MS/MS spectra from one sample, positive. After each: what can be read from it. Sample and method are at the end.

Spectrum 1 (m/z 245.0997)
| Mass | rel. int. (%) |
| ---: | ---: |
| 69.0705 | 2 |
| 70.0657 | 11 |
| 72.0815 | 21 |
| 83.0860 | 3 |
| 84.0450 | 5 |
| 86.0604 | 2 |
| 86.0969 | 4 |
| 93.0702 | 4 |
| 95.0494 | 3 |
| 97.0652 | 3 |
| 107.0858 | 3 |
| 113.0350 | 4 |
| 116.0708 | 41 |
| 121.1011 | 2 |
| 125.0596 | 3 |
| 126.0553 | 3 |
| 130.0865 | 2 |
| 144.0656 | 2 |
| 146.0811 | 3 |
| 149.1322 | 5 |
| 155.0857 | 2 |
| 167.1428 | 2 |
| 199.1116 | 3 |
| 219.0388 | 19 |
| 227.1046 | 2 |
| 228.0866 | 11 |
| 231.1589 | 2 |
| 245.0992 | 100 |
Fragments with one fitting formula: 155.0857 C12H11+, 126.0553 C6H8NO2+, 121.1011 C9H13+, 116.0708 C5H10NO2+, 113.0350 C4H5N2O2+, 107.0858 C8H11+, 95.0494 C6H7O+, 93.0702 C7H9+, 86.0969 C5H12N+, 86.0604 C4H8NO+, 84.0450 C4H6NO+, 83.0860 C6H11+, 70.0657 C4H8N+. No formula scored well. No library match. It comes off at 75 s.

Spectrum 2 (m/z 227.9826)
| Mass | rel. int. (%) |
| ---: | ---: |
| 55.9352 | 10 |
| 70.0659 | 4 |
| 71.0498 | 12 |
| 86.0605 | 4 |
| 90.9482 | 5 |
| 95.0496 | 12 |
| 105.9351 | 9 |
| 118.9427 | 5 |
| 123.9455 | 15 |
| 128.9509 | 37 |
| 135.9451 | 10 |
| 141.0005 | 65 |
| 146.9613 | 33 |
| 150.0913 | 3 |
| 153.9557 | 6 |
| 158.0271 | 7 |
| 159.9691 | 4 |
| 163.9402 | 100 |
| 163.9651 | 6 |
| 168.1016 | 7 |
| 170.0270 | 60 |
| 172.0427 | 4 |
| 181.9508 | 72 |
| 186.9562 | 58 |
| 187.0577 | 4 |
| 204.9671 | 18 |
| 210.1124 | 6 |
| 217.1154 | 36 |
Reads as inorganic or metal-containing ion. It comes off at 76 s.

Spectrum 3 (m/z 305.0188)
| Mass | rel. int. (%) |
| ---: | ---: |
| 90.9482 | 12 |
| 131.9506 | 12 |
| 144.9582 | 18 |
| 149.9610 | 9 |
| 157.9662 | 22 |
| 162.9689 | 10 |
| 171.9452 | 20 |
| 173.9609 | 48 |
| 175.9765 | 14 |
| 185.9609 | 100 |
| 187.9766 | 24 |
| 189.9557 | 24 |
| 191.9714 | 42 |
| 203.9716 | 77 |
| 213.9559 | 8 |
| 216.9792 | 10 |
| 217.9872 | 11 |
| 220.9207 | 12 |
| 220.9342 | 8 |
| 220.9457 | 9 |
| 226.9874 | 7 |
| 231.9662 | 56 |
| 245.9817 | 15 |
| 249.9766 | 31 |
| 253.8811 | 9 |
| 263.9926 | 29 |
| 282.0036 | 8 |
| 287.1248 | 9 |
Reads as inorganic or metal-containing ion. It comes off at 77 s.

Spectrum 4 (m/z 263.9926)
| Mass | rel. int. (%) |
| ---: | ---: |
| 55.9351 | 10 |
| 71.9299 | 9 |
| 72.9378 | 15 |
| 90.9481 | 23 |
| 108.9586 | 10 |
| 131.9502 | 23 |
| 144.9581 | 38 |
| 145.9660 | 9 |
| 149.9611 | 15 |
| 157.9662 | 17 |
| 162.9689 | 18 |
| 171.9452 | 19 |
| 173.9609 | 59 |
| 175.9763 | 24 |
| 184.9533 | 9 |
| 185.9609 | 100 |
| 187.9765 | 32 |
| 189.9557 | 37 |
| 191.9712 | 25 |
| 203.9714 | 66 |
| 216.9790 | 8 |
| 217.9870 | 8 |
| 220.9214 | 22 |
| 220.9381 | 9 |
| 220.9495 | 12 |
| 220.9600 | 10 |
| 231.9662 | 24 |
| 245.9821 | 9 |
Reads as inorganic or metal-containing ion. It comes off at 78 s.

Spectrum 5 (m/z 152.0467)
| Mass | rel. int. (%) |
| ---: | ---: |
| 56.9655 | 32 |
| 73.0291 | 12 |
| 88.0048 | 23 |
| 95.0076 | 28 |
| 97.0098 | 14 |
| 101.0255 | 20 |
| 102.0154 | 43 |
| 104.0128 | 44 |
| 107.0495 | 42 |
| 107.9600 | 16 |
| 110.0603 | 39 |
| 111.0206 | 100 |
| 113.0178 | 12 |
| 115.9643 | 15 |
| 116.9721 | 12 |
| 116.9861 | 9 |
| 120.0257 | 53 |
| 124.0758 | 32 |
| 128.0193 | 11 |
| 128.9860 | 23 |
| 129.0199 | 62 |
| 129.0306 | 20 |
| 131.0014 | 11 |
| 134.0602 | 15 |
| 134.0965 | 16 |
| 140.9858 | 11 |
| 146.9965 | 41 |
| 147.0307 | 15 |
Fragments with one fitting formula: 107.0495 C7H7O+. No formula scored well. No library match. It comes off at 79 s.

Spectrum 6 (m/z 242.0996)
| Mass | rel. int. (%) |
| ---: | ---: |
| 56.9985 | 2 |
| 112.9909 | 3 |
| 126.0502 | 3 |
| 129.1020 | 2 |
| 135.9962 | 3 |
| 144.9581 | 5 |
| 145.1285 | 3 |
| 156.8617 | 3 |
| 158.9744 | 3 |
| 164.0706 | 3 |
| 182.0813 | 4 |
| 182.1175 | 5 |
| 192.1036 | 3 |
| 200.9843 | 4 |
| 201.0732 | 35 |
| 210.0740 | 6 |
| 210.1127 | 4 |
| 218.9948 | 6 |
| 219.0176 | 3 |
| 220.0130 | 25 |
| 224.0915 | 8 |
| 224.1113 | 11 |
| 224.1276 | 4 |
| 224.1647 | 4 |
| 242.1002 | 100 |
The ion is C9H17NNaO5+. Another ion of the same compound would help confirm this. It comes off at 79 s.

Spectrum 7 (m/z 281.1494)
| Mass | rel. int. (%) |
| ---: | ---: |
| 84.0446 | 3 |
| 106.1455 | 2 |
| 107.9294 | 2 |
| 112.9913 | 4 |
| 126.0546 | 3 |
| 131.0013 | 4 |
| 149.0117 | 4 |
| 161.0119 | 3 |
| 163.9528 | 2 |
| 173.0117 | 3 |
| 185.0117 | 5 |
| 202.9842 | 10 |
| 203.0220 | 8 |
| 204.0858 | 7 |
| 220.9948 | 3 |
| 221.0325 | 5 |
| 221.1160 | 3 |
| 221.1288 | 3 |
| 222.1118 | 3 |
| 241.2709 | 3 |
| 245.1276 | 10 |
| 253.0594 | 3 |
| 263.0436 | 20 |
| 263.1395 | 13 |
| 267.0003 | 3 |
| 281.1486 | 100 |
Ion formula probably C14H21N2O4+. This spectrum alone may not be enough to confirm it. It comes off at 80 s.

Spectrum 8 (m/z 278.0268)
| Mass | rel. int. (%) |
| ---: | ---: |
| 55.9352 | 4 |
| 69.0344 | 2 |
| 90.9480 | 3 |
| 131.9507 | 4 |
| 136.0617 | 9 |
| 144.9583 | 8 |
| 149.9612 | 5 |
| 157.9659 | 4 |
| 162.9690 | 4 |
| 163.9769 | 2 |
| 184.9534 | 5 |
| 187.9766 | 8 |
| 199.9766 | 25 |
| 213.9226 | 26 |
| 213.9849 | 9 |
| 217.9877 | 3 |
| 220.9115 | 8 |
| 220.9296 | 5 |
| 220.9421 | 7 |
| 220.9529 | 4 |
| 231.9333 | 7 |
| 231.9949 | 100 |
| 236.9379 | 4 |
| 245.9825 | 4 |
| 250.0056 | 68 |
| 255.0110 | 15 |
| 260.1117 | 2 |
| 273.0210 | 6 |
Reads as inorganic or metal-containing ion. It comes off at 83 s.

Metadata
Species named by the depositors: Synechococcus and Environmental
Instrument: Q-Exactive HF
Preparation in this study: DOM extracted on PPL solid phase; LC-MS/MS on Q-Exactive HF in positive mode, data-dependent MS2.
Method: Q-Exactive HF, positive mode, MS2
Title: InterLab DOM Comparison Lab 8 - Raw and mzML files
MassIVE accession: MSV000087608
